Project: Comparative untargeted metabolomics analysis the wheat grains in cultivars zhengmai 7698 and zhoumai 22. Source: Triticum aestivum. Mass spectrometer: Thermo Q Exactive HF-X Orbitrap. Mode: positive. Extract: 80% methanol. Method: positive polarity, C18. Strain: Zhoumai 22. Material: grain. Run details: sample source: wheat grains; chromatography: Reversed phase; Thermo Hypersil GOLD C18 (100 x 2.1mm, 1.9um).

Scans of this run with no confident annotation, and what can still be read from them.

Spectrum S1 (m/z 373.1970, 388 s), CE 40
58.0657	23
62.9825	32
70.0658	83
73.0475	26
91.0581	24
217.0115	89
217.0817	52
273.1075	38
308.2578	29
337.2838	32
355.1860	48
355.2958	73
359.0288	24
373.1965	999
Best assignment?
Fragments with one fitting formula: 70.0658 C4H8N+, 58.0657 C3H8N+. Often a marker: 70.0658 (proline immonium); isomers are possible. No formula scored well. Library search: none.

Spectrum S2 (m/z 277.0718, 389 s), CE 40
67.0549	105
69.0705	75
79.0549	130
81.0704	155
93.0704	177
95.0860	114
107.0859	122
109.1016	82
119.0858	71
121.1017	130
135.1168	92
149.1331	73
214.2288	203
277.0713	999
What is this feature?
Tentative composition C14H13O6+. The call may need more than this one scan. The spectrum may be mixed.

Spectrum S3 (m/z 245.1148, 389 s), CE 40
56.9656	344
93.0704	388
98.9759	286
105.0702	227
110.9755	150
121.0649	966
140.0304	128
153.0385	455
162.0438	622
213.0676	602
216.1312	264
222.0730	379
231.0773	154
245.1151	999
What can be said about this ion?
Fragments with one fitting formula: 121.0649 C8H9O+, 105.0702 C8H9+, 93.0704 C7H9+. No formula scored well. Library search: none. The spectrum may be mixed.

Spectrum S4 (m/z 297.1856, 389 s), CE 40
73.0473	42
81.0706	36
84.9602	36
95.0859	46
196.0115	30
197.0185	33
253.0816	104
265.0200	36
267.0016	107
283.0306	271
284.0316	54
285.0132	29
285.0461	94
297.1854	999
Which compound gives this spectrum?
Tentative composition C20H25O2+. The call may need more than this one scan. The spectrum may be mixed.

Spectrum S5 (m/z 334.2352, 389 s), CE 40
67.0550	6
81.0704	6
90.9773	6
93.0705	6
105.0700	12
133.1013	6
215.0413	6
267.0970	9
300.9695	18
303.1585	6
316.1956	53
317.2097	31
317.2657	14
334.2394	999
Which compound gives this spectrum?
Mass differences fit NH3 to 317.2097. Fragments with one fitting formula: 133.1013 C10H13+, 105.0700 C8H9+, 93.0705 C7H9+, 81.0704 C6H9+, 67.0550 C5H7+. No formula scored well. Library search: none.

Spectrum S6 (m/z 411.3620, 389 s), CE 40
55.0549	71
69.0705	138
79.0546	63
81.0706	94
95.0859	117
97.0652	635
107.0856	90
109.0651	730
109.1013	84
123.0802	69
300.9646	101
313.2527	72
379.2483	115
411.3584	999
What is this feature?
Likely formula C29H46O ([M+H]+, ion C29H47O+). Class: Steroids and steroid derivatives. Confidence 0.74. The spectrum may be mixed.
Annotated peaks: 313.2527 C22H33O+ (loss of C7H14) | 123.0802 C8H11O+ | 109.1013 C8H13+ | 109.0651 C7H9O+ | 107.0856 C8H11+ | 97.0652 C6H9O+ | 95.0859 C7H11+ | 81.0706 C6H9+ | 79.0546 C6H7+ | 69.0705 C5H9+ | 55.0549 C4H7+
Structure candidates for C29H46O [M+H]+, most likely first: Stigmasta-4,22-dien-3-one, CCC(C=CC(C)C1CCC2C3CCC4=CC(=O)CCC4(C)C3CCC12C)C(C)C, p=37% | not listed, p=63%

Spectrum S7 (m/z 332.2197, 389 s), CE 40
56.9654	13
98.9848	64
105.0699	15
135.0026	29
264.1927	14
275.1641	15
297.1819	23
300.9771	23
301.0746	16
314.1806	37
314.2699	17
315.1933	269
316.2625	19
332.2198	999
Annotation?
Mass differences fit NH3 to 315.1933. Fragments with one fitting formula: 105.0699 C8H9+. Tentative formulas, best first: C18H31NNaO3+ (score 0.10, explains 43%). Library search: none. The spectrum may be mixed.

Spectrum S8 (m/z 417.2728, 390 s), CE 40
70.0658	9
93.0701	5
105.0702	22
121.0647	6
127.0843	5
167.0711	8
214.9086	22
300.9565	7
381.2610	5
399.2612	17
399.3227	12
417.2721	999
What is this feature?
Ion formula C22H38N2NaO4+; adduct and structure open. This ion alone may not settle the call.
